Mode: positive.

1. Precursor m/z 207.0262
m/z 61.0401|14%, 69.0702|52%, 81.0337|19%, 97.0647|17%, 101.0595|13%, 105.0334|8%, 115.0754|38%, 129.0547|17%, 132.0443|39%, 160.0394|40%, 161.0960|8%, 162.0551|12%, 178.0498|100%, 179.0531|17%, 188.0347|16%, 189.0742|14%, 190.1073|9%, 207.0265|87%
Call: Tentative composition C8H8NaO5+. Another ion of the same compound would help confirm this. Much of the strong signal is not assigned to this ion. Retention time: 77 s.

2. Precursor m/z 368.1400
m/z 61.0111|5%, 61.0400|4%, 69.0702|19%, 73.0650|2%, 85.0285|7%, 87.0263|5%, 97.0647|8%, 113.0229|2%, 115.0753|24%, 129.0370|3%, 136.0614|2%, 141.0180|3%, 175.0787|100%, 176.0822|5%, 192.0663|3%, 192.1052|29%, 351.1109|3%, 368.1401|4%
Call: Fragments with one fitting formula: 115.0753 C6H11O2+, 97.0647 C6H9O+, 85.0285 C4H5O2+, 69.0702 C5H9+. Formula candidates: C18H23N3NaO2S+ (score 0.18, explains 94%). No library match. Retention time: 71 s.

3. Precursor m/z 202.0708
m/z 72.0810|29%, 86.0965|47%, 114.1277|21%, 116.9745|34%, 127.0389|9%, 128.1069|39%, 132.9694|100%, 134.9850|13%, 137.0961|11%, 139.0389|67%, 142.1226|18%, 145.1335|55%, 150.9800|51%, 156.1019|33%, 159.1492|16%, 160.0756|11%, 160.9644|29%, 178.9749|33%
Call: Tentative composition C8H12NO5+. Another ion of the same compound would help confirm this. Much of the strong signal is not assigned to this ion. Retention time: 72 s.

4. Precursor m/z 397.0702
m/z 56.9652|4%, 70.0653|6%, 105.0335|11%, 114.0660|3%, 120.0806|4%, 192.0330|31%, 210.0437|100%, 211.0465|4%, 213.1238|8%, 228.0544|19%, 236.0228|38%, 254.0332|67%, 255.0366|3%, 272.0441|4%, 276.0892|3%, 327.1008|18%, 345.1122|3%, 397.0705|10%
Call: Fragments with one fitting formula: 70.0653 C4H8N+. Formula candidates: C16H17N2O8S+ (score 0.18, explains 83%). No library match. Retention time: 78 s.

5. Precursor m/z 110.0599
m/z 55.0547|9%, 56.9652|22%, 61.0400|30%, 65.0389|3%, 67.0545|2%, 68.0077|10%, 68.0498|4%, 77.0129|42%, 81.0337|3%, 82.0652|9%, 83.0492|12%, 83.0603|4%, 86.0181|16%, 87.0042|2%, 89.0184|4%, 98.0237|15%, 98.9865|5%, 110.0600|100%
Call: Tentative composition C6H8NO+. Much of the strong signal is not assigned to this ion. Retention time: 81 s.

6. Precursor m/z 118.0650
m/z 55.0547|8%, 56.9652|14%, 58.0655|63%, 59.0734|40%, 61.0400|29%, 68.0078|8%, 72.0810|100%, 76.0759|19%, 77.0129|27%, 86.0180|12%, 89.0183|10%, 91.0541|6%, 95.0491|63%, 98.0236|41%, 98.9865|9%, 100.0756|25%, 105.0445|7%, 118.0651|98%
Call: Tentative composition C8H8N+. Retention time: 77 s.

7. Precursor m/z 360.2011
m/z 60.0812|31% = C3H10N+, 84.0811|16% = C5H10N+, 85.0284|87% = C4H5O2+, 86.0965|37% = C5H12N+, 102.0913|48% = C5H12NO+, 107.0492|19% = C7H7O+, 114.0661|56%, 123.1167|9% = C9H15+, 135.0805|10% = C9H11O+, 144.0806|20% = C10H10N+, 144.1017|10% = C7H14NO2+, 153.0910|21% = C9H13O2+, 155.0453|9%, 163.0753|9% = C10H11O2+, 183.1131|11%, 200.1283|18% = C10H18NO3+, 213.0476|10%, 360.2020|100% = C17H30NO7+ precursor
Call: C17H30NO7+; most likely C17H29NO7 as [M+H]+. No structure assigned. Retention time: 73 s.

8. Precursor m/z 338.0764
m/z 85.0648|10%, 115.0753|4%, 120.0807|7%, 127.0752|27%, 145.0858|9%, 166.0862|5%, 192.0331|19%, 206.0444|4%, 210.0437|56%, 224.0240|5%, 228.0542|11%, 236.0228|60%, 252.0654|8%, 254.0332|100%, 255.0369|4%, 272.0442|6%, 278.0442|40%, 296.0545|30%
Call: Fragments with one fitting formula: 145.0858 C7H13O3+, 127.0752 C7H11O2+, 120.0807 C8H10N+, 85.0648 C5H9O+. No formula scored well. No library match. Retention time: 76 s.

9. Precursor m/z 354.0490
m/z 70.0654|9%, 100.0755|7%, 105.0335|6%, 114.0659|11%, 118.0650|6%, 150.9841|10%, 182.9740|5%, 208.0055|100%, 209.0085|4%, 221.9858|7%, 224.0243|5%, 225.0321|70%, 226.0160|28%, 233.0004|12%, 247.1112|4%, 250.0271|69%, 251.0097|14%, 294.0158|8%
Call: Fragments with one fitting formula: 118.0650 C8H8N+, 114.0659 C4H8N3O+, 100.0755 C5H10NO+, 70.0654 C4H8N+. No formula scored well. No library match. Retention time: 79 s.

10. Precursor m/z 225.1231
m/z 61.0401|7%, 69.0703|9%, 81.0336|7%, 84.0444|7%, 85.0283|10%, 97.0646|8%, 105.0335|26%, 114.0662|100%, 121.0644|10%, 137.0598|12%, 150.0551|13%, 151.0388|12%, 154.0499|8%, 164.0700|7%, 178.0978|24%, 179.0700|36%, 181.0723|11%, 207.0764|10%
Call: Tentative composition C11H17N2O3+. Retention time: 77 s.

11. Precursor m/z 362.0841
m/z 70.0654|20% = C4H8N+, 85.0284|25% = C4H5O2+, 86.0965|20% = C5H12N+, 88.0392|14% = C3H6NO2+, 114.0662|30%, 116.0705|91% = C5H10NO2+, 118.0650|100% = C8H8N+, 132.1014|12%, 169.0497|12% = C8H9O4+, 171.0762|40%, 186.0524|94% = C9H9NNaO2+, 199.0216|23% = C6H8NaO6+, 219.0795|19%, 234.0238|30% = C7H8NO8+, 276.0451|56%, 302.1946|12%, 320.0354|11%, 362.0849|31% = C15H17NNaO8+ precursor
Call: C15H17NNaO8+; most likely C15H17NO8 as [M+Na]+. No structure assigned. Retention time: 77 s.

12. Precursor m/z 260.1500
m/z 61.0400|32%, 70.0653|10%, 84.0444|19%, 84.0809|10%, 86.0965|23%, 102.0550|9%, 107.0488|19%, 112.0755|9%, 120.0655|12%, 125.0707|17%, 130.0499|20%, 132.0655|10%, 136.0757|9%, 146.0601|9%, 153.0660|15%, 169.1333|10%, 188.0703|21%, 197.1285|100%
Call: Tentative composition C12H22NO5+. This scan alone may not settle the call. Much of the strong signal is not assigned to this ion. Retention time: 75 s.

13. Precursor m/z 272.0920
m/z 61.0401|7%, 70.0653|4% = C4H8N+, 72.0809|4% = C4H10N+, 85.0283|5% = C4H5O2+, 105.0696|5% = C8H9+, 119.0855|2% = C9H11+, 130.0499|4% = C5H8NO3+, 133.0645|6% = C9H9O+, 147.0800|4% = C10H11O+, 151.0752|4% = C9H11O2+, 152.0319|7% = C5H7NNaO3+, 186.0195|29% = C5H9NNaO3S+ loss of C5H10O, 186.0914|6% = C7H17NNaOS+ loss of C3H2O3, 192.0658|2%, 207.0630|6%, 211.1078|11%, 253.1532|2%, 272.0922|100% = C10H19NNaO4S+ precursor
Call: C10H19NNaO4S+; most likely C10H19NO4S as [M+Na]+. No structure assigned. Likely class: Carboxylic acids and derivatives. Retention time: 80 s.
Chance of each structure for C10H19NO4S [M+Na]+: N-acetylfelinine*, CC(=O)NC(CSC(C)(C)CCO)C(=O)O: 0.38; something else: 0.62

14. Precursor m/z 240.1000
m/z 61.0400|5%, 70.0654|3%, 84.0808|7% = C5H10N+, 89.0599|3%, 95.0488|4%, 103.0751|4%, 105.0335|100% = C7H5O+, 106.0367|3%, 114.0662|6% = C4H8N3O+, 130.0863|2%, 134.0964|21% = C9H12N+, 140.0454|3%, 154.0497|2%, 180.0652|18% = C9H10NO3+ loss of CH4N2O, 181.0853|3%, 194.0929|6% = C9H12N3O2+ loss of CH2O2, 197.1281|7%, 240.0975|9% = C10H14N3O4+ precursor
Call: Tentative composition C10H14N3O4+. Retention time: 76 s.

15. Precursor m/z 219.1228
m/z 61.0400|13%, 69.0337|7% = C4H5O+, 69.0702|6% = C5H9+, 87.0441|10% = C4H7O2+, 89.0597|100% = C4H9O2+, 95.0856|12% = C7H11+, 105.0334|10% = C7H5O+, 112.1118|9%, 113.0596|91% = C6H9O2+, 133.0858|36% = C6H13O3+ loss of C4H6O2, 154.1221|6%, 165.0913|6% = C10H13O2+ loss of 3 H2O, 172.0422|6%, 176.0703|7%, 177.9669|6%, 178.0526|6%, 183.1019|7% = C10H15O3+ loss of 2 H2O, 219.1211|8% = C10H19O5+ precursor
Call: C10H19O5+; most likely C10H18O5 as [M+H]+. No structure assigned. Retention time: 81 s.

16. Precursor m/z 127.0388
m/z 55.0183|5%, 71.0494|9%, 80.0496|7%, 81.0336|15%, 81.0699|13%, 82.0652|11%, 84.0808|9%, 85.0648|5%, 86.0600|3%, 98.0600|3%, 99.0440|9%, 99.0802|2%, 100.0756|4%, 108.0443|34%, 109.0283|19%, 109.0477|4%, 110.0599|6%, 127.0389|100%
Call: Precursor loses H2O to 109.0283, CO to 99.0440, CH2O2 to 81.0336. Fragments with one fitting formula: 109.0283 C6H5O2+, 99.0440 C5H7O2+, 81.0336 C5H5O+, 71.0494 C4H7O+, 55.0183 C3H3O+. No formula scored well. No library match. Retention time: 78 s.

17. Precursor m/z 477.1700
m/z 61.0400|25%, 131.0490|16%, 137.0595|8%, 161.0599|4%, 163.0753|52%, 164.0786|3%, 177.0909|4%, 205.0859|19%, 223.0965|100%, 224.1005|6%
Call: Formula candidates: C19H29N2O12+ (score 0.46, explains 100%). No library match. Retention time: 79 s.

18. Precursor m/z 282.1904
m/z 61.0400|43%, 84.0808|13% = C5H10N+, 89.0597|65% = C4H9O2+, 104.0704|13% = C4H10NO2+, 113.0595|27% = C6H9O2+, 130.0496|16% = C5H8NO3+, 133.0860|66% = C6H13O3+, 135.0439|10% = C8H7O2+, 136.0756|26% = C8H10NO+, 137.0597|15% = C8H9O2+, 147.0916|90%, 148.0950|12%, 150.0773|48%, 194.1288|10%, 195.1120|14%, 210.0438|10%, 219.1227|100% = C10H19O5+ loss of C2H9NO, 238.0763|40%
Call: Tentative composition C12H28NO6+. Another ion of the same compound would help confirm this. Retention time: 81 s.

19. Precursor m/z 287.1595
m/z 81.0699|14% = C6H9+, 83.0604|10% = C4H7N2+, 84.0444|34% = C4H6NO+, 85.0648|24% = C5H9O+, 95.0854|33% = C7H11+, 99.0804|83% = C6H11O+, 101.0709|21% = C4H9N2O+, 102.0548|9% = C4H8NO2+, 123.0803|39% = C8H11O+, 129.0657|36% = C5H9N2O2+, 130.0498|100% = C5H8NO3+, 140.1068|9% = C8H14NO+, 141.0909|31% = C8H13O2+, 147.0763|46% = C5H11N2O3+, 158.1174|24% = C8H16NO2+, 252.1226|7% = C13H18NO4+ loss of H2O + NH3, 269.1492|8% = C13H21N2O4+ loss of H2O, 287.1598|11% = C13H23N2O5+ precursor
Call: C13H23N2O5+; most likely C13H22N2O5 as [M+H]+. No structure assigned. Retention time: 71 s.

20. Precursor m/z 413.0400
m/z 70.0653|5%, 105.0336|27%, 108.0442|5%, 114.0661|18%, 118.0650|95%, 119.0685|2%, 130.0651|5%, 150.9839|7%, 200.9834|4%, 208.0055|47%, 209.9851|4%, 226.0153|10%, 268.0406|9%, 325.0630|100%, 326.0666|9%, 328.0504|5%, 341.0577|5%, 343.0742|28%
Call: Reads as iron adduct ion (FeC18H17N2O6+). Retention time: 80 s.

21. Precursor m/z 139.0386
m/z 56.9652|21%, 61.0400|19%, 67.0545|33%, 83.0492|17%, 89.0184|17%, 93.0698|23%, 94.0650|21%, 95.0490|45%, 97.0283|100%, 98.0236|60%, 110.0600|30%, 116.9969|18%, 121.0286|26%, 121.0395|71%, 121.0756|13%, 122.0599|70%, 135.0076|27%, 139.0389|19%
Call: C7H7O3+; most likely C7H6O3 as [M+H]+. No structure assigned. Much of the strong signal is not assigned to this ion. Retention time: 73 s.

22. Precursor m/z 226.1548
m/z 61.0400|2%, 69.0700|2%, 70.0654|2%, 84.0444|3%, 86.0964|4% = C5H12N+, 112.0506|2%, 114.0661|100% = C4H8N3O+, 123.0804|2%, 125.0707|7% = C6H9N2O+, 149.0597|6%, 151.0390|13%, 163.0026|2%, 167.0702|2%, 179.0700|4%, 180.1007|4%, 209.1287|12% = C11H17N2O2+ loss of NH3, 210.0754|5%, 226.1554|24% = C11H20N3O2+ precursor
Call: C11H20N3O2+; most likely C11H19N3O2 as [M+H]+. No structure assigned. Retention time: 75 s.

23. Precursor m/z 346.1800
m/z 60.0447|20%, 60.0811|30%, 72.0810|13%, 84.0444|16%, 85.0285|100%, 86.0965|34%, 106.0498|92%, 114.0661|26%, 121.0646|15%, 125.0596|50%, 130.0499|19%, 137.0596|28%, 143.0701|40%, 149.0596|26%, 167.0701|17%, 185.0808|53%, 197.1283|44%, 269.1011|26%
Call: Fragments with one fitting formula: 143.0701 C7H11O3+, 130.0499 C5H8NO3+, 125.0596 C7H9O2+, 121.0646 C8H9O+, 114.0661 C4H8N3O+, 106.0498 C3H8NO3+, 86.0965 C5H12N+, 85.0285 C4H5O2+, 84.0444 C4H6NO+, 72.0810 C4H10N+, 60.0811 C3H10N+, 60.0447 C2H6NO+. No formula scored well. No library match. Retention time: 72 s.

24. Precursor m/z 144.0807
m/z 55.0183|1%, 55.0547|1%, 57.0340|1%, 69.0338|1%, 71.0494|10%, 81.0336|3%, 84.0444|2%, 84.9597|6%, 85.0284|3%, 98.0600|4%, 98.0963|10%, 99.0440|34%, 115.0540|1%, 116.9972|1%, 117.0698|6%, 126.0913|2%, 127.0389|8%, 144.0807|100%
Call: Tentative composition C10H10N+. This scan alone may not settle the call. Retention time: 73 s.

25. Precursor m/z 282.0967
m/z 61.0400|20%, 84.0443|23% = C4H6NO+, 85.0285|54% = C4H5O2+, 101.0235|17% = C4H5O3+ (piece *C(=O)CCC(=O)O), 107.0491|32% = C7H7O+ hydroxybenzyl, 120.0807|44% = C8H10N+ phenylalanine immonium, 130.0499|57% = C5H8NO3+, 135.0440|23% = C8H7O2+, 136.0757|100% = C8H10NO+ tyrosine immonium, 137.0596|27% = C8H9O2+, 150.0774|36%, 165.0545|39% = C9H9O3+ (piece *C(Cc1ccc(O)cc1)C(=O)O), 166.0864|25% = C9H12NO2+, 182.0808|18% = C9H12NO3+ (piece *NC(Cc1ccc(O)cc1)C(=O)O), 200.0706|18% = C12H10NO2+ loss of CH6O4, 218.0813|38% = C12H12NO3+ loss of CH2O2 + H2O, 236.0911|22% = C12H14NO4+ loss of CH2O2, 238.0766|24%
Call: Likely O=C(O)CCC(=O)NC(Cc1ccc(O)cc1)C(=O)O (C13H15NO6, [M+H]+). Retention time: 77 s.
Chance of each structure for C13H15NO6 [M+H]+: O=C(O)CCC(=O)NC(Cc1ccc(O)cc1)C(=O)O: 0.72; something else: 0.28

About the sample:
Organism: Homo sapiens
Mass spectrometer: Q Exactive
Study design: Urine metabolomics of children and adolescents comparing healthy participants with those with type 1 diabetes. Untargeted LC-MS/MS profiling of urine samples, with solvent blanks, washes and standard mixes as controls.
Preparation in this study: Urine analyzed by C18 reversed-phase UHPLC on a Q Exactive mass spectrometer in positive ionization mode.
Run details: method: C18 RP-UHPLC positive mode, Q Exactive; clinical group: healthy; material: urine
Study: SEED Grants - - Urine
